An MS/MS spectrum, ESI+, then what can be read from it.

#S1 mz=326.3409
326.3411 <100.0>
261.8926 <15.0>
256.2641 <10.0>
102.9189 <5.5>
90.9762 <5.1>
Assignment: Ion formula probably C21H44NO+. A better scan would help confirm this. RT = 530 s

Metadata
Organism or sample type: Mus musculus
Instrument: Q Exactive
Preparation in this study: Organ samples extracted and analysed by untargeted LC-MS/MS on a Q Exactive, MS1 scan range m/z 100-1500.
Sex: female
Title: ABX 3D Mouse Plates 22-28
MassIVE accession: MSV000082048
